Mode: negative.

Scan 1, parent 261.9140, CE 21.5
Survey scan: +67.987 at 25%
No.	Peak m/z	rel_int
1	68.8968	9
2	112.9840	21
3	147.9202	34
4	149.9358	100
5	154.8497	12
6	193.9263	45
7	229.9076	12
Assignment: Reads as inorganic or metal-containing ion. Eluted at 27.8 min.

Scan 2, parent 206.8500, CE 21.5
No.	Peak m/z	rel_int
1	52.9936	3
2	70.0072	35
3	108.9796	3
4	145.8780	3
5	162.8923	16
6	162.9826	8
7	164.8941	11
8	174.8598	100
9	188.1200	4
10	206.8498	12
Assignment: Reads as inorganic or metal-containing ion. The spectrum may be mixed. Eluted at 27.9 min.

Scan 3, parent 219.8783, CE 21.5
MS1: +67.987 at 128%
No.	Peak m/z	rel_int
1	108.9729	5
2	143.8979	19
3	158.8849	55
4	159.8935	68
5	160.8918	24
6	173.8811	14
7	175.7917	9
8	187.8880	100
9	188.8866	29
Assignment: Reads as inorganic or metal-containing ion. Eluted at 27.9 min.

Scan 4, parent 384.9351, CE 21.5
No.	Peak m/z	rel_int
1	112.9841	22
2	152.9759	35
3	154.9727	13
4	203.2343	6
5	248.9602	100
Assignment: Reads as inorganic or metal-containing ion. Eluted at 27.9 min.

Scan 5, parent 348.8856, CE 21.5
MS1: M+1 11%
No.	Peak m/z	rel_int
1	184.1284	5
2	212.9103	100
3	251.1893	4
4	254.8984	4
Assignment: Reads as inorganic or metal-containing ion. Eluted at 27.9 min.

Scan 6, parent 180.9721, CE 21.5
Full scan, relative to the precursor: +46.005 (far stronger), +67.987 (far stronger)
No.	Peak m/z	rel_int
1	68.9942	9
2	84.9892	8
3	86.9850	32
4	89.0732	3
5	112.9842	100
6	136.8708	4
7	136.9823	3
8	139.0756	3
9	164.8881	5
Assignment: Reads as inorganic or metal-containing ion. Eluted at 27.9 min.

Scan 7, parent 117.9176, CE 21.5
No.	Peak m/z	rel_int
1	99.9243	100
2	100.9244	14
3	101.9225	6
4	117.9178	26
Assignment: Reads as inorganic or metal-containing ion. This scan alone may not settle the call. The spectrum may be mixed. Eluted at 27.9 min.

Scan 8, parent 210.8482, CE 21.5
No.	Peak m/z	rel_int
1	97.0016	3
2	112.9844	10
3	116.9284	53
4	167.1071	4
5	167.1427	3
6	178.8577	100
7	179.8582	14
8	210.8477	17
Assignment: Reads as inorganic or metal-containing ion. The spectrum may be mixed. Eluted at 27.9 min.

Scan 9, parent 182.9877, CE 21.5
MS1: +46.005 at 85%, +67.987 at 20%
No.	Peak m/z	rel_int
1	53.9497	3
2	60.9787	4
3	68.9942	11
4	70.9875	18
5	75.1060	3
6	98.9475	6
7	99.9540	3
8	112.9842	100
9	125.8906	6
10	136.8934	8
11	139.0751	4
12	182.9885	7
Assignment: Reads as inorganic or metal-containing ion. This scan alone may not settle the call. Eluted at 27.9 min.

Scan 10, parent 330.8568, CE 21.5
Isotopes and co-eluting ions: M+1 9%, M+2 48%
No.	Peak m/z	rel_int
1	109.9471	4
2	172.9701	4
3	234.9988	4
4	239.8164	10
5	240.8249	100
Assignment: Reads as inorganic or metal-containing ion. Eluted at 27.9 min.

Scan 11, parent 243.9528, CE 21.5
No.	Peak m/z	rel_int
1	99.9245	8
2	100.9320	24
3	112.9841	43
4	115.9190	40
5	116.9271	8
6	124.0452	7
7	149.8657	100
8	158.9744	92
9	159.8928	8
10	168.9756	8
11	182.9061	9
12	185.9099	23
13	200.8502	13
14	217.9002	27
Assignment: Reads as inorganic or metal-containing ion. The spectrum may be mixed. Eluted at 27.8 min.

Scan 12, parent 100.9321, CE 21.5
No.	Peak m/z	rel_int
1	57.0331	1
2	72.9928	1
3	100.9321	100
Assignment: Reads as inorganic or metal-containing ion. This scan alone may not settle the call. Eluted at 27.9 min.

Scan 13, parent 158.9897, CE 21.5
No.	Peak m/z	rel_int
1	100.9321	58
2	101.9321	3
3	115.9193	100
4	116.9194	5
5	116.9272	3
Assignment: Reads as inorganic or metal-containing ion. The spectrum may be mixed. Eluted at 27.9 min.

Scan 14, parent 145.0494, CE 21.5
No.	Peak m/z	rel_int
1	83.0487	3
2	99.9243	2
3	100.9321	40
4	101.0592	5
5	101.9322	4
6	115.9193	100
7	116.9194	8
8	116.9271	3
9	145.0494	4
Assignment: Reads as inorganic or metal-containing ion. The spectrum may be mixed. Eluted at 27.8 min.

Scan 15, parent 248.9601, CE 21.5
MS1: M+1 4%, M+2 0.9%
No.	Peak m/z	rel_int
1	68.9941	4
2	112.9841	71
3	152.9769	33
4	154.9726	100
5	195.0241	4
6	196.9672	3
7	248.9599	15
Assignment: Reads as inorganic or metal-containing ion. Eluted at 27.8 min.

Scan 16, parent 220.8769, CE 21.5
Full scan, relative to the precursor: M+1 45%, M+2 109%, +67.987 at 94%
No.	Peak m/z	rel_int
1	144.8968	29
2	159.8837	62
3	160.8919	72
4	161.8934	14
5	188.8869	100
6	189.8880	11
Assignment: Reads as inorganic or metal-containing ion. Eluted at 27.9 min.

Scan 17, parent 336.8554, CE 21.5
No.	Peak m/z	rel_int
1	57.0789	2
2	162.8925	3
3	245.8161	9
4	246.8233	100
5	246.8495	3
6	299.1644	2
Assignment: Reads as inorganic or metal-containing ion. Eluted at 27.8 min.

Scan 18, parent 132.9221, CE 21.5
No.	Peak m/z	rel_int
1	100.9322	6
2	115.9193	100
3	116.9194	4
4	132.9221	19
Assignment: Reads as inorganic or metal-containing ion. This scan alone may not settle the call. Eluted at 27.9 min.

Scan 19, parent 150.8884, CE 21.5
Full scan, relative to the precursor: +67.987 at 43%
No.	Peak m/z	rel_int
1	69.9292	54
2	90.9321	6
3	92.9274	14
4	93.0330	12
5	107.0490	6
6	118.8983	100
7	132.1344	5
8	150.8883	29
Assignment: Reads as inorganic or metal-containing ion. Eluted at 27.8 min.

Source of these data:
Source: Solanum lycopersicum
MS platform: Thermo Q Exactive Plus Orbitrap
Material: roots
Method: C30 reversed phase, negative mode
Strain: Moneymaker
Treatment: control (no waterlogging)
Extract: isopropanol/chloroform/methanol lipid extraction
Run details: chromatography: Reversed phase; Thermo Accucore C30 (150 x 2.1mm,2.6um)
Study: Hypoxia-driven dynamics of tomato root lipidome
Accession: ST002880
